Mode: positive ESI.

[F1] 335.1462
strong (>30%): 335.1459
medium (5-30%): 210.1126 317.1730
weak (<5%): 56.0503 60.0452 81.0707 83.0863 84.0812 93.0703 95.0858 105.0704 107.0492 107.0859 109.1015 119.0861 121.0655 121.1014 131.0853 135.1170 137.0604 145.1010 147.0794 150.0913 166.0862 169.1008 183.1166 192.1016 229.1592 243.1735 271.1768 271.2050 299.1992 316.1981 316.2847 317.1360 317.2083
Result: Losses from the precursor: H2O to 317.1360. Small ions: 150.0913 C9H12NO+, 121.1014 C9H13+, 119.0861 C9H11+, 95.0858 C7H11+, 93.0703 C7H9+. Eluted at 198 s.

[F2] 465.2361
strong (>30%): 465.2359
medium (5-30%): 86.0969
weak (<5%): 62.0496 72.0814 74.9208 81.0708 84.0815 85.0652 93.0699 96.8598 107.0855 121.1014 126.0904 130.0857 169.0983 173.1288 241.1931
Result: Ion C25H34N2NaO5+, likely [M+Na]+ of C25H34N2O5; structure open. Another ion of the same compound would help confirm this. Eluted at 199 s.

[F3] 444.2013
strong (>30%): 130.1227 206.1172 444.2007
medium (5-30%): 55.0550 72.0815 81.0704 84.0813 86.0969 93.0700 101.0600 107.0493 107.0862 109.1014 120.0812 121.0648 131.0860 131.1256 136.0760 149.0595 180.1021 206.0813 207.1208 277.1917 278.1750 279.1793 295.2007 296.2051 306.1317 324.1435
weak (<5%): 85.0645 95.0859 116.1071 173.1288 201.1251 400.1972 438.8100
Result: Small ions: 130.1227 C7H16NO+, 121.0648 C8H9O+, 109.1014 C8H13+, 107.0493 C7H7O+, 86.0969 C5H12N+. Eluted at 199 s.

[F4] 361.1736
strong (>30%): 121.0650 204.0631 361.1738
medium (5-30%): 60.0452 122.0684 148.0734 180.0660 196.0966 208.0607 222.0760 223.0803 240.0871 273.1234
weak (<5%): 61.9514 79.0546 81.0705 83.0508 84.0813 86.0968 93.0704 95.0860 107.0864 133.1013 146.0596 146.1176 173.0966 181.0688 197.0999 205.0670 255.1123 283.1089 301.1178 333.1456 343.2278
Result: Tentative composition C17H26N2NaO5+. A better scan would help confirm this. Eluted at 201 s.

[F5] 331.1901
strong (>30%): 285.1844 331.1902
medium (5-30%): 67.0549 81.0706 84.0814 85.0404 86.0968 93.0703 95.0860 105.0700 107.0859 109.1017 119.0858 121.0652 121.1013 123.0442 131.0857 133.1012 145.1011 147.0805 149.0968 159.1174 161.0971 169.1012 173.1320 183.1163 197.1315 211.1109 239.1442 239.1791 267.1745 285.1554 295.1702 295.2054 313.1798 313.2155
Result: Losses from the precursor: H2O to 313.1798, 2 H2O to 295.1702, CH2O2 to 285.1844, CH2O2 + H2O to 267.1745. Small ions: 145.1011 C11H13+, 133.1012 C10H13+, 119.0858 C9H11+, 107.0859 C8H11+, 95.0860 C7H11+. Eluted at 201 s.

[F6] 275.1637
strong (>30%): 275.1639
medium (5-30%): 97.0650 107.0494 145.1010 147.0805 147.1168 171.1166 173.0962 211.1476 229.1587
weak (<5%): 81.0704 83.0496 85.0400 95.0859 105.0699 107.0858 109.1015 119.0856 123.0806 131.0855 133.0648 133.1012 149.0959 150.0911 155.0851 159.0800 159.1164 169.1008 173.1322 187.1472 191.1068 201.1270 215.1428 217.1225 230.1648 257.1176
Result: Losses from the precursor: CH2O2 to 229.1587, C2H4O2 to 215.1428, CH2O2 + H2O to 211.1476. Main product ions: 229.1587 C16H21O+, 147.1168 C11H15+, 147.0805 C10H11O+. [M+H]+ of C17H22O3; a weak lead is CC12CCCC3(OC1=O)C2CC=C1CC(=O)CCC13C or something close to it. Eluted at 202 s.
Candidates for C17H22O3 [M+H]+, with the chance of each: CC12CCCC3(OC1=O)C2CC=C1CC(=O)CCC13C (0.19); CC1(C(=O)O)CCCC2(C)C3=CC(=O)CCC3=CCC12 (0.07); CC12CCC(=O)C=C1CCC1C2=CCCC1(C)C(=O)O (0.06); CC1C(=O)CCC2(C)C1=CCC1(C(=O)O)CCCC=C21 (0.05); not listed (0.63)

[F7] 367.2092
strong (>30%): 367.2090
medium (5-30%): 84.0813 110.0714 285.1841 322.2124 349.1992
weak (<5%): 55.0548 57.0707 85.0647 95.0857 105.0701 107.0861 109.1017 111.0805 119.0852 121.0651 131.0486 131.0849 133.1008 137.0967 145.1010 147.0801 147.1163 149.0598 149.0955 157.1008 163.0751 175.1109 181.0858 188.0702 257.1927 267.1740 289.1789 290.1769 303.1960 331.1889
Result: Losses from the precursor: H2O to 349.1992, 2 H2O to 331.1889. Small ions: 157.1008 C12H13+, 119.0852 C9H11+, 110.0714 C5H8N3+, 95.0857 C7H11+, 84.0813 C5H10N+. Eluted at 202 s.

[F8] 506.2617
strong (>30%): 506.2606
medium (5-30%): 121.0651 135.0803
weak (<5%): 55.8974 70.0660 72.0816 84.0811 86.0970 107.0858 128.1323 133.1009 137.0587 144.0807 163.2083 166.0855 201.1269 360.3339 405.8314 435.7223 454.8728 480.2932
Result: [M+Na]+ of C27H37N3O5; best candidate, uncertain: CC(=O)NCCCCN(CCCNC(=O)CCc1ccc(O)cc1)C(=O)CCc1ccc(O)cc1. Another ion of the same compound would help confirm this. Eluted at 203 s.

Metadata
Source: Rattus norvegicus
Instrument: Q Exactive
Run details: latitude and longitude as deposited: 42.06 N, 87.67 W; time: time point 2; treatment: prebiotic diet (GOS and polydextrose); method: C18 reverse phase, positive mode, Q Exactive; extract: methanol-water methanol-water (1:1); material: feces; strain: Sprague Dawley
Data set: ONR Primary - Stool and Plasma
